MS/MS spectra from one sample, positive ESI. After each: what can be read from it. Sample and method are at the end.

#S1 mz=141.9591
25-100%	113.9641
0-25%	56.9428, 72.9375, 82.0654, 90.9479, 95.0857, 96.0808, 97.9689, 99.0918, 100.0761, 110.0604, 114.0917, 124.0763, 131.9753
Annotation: Likely iron adduct ion: FeC3H4NO2+. Estimated probability 0.97. RT 0.7 min.

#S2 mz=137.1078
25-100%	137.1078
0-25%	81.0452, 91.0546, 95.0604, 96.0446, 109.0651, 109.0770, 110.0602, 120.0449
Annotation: Ion formula probably C8H13N2+. RT 0.7 min.

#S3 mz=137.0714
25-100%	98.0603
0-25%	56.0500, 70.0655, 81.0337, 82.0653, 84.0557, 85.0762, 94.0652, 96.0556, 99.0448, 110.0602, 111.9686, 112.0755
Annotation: Ion formula probably C7H9N2O+. Estimated probability 0.81. RT 0.6 min.
Annotated peaks: 110.0602 C6H8NO+ (HCN lost); 98.0603 C5H8NO+ (C2HN lost); 81.0337 C5H5O+ (C2H4N2 lost); 70.0655 C4H8N+ (C3HNO lost); 56.0500 C3H6N+ (C4H3NO lost)

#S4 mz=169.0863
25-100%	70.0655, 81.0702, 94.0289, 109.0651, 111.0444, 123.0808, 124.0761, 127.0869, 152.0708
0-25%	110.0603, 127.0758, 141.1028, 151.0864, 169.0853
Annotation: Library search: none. Formula: undetermined. Neutral losses: C2H2O to 127.0758, C2H4O2 to 109.0651. By mass alone: 127.0869 C6H11N2O+, 127.0758 C7H11O2+, 124.0761 C7H10NO+, 111.0444 C6H7O2+, 110.0603 C6H8NO+, 109.0651 C7H9O+, 94.0289 C5H4NO+, 81.0702 C6H9+. RT 0.7 min.

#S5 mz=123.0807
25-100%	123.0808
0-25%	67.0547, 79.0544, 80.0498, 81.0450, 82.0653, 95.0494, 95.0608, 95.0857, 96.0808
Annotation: Ion C8H11O+, likely [M+H]+ of C8H10O; structure open. RT 0.7 min.

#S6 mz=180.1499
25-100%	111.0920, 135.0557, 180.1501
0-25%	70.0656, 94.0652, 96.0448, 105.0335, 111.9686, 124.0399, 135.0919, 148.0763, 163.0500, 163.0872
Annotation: Ion formula probably C10H18N3+. Estimated probability 0.76. RT 0.7 min.
Annotated peaks: 180.1501 C10H18N3+ (precursor); 135.0919 C8H11N2+ (C2H7N lost); 111.0920 C6H11N2+ (C4H7N lost); 70.0656 C4H8N+

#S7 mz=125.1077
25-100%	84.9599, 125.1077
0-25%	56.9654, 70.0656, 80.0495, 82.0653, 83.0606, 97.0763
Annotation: Ion formula probably C7H13N2+. RT 0.6 min.

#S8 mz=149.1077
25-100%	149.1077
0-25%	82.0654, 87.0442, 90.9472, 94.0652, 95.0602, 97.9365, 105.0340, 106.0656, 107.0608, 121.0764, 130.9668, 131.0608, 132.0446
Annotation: The ion is C9H13N2+. A better scan would help confirm this. RT 0.6 min.

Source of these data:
Organism: Homo sapiens
Mass spectrometer: Q Exactive
Study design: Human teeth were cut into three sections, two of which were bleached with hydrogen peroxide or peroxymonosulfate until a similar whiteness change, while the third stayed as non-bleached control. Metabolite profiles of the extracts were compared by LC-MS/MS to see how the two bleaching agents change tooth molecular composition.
Treatment: peroxymonosulfate bleaching
Method: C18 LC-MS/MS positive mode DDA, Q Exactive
Material: tooth crown (enamel and dentin)
Project: phase 3 300 human teeth samples
Tags: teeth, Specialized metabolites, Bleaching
